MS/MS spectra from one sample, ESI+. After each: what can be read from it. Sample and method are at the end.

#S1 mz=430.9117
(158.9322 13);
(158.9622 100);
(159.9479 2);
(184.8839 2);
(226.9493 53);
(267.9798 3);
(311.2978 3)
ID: Likely inorganic or metal-containing ion. Estimated probability 0.80. Elutes at 735 s.

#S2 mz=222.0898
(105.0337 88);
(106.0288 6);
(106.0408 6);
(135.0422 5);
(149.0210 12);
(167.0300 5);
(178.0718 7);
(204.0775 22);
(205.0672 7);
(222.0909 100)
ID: Losses from the precursor: H2O to 204.0775. Candidate ion formulas, none certain: C15H12NO+, score 0.84; C7H16N3O3S+, score 0.11. If right, neutral C15H11NO, [M+H]+. Assuming C15H12NO+: fragments: 106.0288 C6H4NO+, 105.0337 C7H5O+. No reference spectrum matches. Elutes at 817 s.

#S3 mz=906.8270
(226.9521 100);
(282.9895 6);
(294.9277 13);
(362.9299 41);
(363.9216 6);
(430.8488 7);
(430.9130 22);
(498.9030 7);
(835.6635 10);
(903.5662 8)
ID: Probably not a sample metabolite as such: salt cluster ion, C13H13O26Na14+. Estimated probability 0.90. Elutes at 738 s.

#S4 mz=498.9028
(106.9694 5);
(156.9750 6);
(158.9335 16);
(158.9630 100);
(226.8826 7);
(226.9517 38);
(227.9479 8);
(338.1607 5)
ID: Likely inorganic or metal-containing ion. Estimated probability 0.80. Elutes at 724 s.

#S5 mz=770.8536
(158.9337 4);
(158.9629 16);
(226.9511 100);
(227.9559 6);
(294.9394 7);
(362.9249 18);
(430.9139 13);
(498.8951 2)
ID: Probably not a sample metabolite as such: salt cluster ion, C11H7O18F6Na10+. This scan alone may not settle the call. Estimated probability 0.88. Elutes at 732 s.

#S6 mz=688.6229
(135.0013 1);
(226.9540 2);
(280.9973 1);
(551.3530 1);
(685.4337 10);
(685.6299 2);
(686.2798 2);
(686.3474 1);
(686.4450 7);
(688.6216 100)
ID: Ion formula probably C42H83NNaO4+. This ion alone may not settle the call. Elutes at 722 s.

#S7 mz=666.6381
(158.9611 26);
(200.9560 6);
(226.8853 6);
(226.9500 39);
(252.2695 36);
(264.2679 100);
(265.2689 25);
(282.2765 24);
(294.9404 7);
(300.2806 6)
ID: Likely formula C42H83NO4 ([M+H]+, ion C42H84NO4+). Estimated probability 0.93. Elutes at 728 s.
Peak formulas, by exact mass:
- 252.2695 = C17H34N+
- 264.2679 = C18H34N+
- 282.2765 = C18H36NO+

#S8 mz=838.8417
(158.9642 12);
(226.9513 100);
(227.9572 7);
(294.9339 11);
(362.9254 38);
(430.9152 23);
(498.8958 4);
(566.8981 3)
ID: Probably not a sample metabolite as such: salt cluster ion, C12H8O20F6Na11+. Estimated probability 0.89. Elutes at 732 s.

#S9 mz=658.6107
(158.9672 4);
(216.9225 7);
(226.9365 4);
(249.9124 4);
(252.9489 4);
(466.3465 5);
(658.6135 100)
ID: Ion formula C41H81NNaO3+; adduct and structure open. This ion alone may not settle the call. Elutes at 726 s.

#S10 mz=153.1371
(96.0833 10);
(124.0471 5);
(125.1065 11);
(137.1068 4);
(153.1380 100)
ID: Ion formula C9H17N2+; adduct and structure open. Elutes at 714 s.

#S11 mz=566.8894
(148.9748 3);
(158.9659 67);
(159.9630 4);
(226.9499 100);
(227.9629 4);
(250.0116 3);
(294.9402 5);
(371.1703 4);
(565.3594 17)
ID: Likely inorganic or metal-containing ion. Estimated probability 0.80. Elutes at 729 s.

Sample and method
Source given for the study: animalia
MS platform: maXis
Preparation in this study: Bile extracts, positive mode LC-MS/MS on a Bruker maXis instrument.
Method: positive mode LC-MS/MS, maXis
Material: bile
Data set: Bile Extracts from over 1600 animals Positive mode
